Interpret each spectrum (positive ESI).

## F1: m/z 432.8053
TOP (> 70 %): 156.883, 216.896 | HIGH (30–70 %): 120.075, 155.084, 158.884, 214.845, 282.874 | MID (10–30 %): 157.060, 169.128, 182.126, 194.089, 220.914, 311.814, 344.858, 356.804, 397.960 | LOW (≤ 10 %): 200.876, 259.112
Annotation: Reads as inorganic or metal-containing ion. Estimated probability 0.65. RT 168 s.

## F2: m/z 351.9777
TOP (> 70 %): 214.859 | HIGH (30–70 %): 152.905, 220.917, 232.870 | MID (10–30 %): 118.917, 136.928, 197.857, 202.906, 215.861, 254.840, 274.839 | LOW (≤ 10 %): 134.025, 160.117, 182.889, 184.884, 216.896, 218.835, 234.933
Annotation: Reads as inorganic or metal-containing ion. Estimated probability 0.65. RT 204 s.

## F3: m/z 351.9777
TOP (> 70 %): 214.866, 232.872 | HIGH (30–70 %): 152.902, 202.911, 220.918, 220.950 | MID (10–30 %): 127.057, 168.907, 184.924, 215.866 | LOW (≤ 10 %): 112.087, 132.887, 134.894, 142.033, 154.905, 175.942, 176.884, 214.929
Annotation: Reads as inorganic or metal-containing ion. Estimated probability 0.65. RT 291 s.

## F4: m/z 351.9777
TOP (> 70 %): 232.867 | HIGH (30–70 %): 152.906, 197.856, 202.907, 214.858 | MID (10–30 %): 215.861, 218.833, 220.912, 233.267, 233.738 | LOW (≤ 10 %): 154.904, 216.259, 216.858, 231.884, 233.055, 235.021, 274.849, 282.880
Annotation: Reads as inorganic or metal-containing ion. Estimated probability 0.80. RT 446 s.

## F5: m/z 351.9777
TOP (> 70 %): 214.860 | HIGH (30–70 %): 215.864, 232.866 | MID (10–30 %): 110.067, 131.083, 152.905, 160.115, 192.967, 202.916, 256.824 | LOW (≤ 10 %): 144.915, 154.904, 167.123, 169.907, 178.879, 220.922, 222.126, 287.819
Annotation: Reads as inorganic or metal-containing ion. Estimated probability 0.65. RT 481 s.

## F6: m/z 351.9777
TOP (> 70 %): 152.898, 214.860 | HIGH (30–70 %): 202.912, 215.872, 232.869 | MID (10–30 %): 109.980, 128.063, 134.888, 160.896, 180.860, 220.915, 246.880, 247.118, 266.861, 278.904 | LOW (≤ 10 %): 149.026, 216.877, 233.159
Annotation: Reads as inorganic or metal-containing ion. Estimated probability 0.65. RT 517 s.

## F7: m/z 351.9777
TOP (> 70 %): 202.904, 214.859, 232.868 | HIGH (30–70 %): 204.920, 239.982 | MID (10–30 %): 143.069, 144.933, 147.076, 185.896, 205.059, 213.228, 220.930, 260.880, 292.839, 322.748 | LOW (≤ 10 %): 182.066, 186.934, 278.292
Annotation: Reads as inorganic or metal-containing ion. Estimated probability 0.65. RT 590 s.

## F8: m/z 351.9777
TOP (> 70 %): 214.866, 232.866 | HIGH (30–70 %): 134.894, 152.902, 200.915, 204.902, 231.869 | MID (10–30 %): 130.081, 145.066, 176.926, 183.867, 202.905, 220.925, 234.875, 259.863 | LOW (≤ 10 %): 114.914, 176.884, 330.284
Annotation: Reads as inorganic or metal-containing ion. Estimated probability 0.65. RT 702 s.

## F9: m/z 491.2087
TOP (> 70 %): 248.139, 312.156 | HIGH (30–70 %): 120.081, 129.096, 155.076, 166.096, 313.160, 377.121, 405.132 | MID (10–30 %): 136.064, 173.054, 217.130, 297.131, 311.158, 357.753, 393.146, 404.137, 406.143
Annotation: Best ion formula, uncertain: C22H31N6O5S+. Estimated probability 0.58. RT 1137 s.
Assigned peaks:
- 406.143 = C19H24N3O5S+
- 393.146 = C17H23N5O4S+•
- 312.156 = C14H22N3O5+
- 311.158 = C19H23N2S+
- 248.139 = C13H18N3O2+
- 217.130 = C8H17N4O3+
- 166.096 = C6H10N6+•
- 136.064 = C7H8N2O+•
- 120.081 = C8H10N+

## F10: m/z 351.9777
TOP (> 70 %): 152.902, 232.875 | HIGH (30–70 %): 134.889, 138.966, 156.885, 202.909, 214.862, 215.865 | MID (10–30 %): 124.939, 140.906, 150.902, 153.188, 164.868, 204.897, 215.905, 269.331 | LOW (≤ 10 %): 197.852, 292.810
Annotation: Reads as inorganic or metal-containing ion. Estimated probability 0.65. RT 2391 s.

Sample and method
Study organism: Homo sapiens
Acquired on: 6530 QTOF
Project: sildenafil human invitro metabolites as time
Tags: sildenafil, metabolism
Accession: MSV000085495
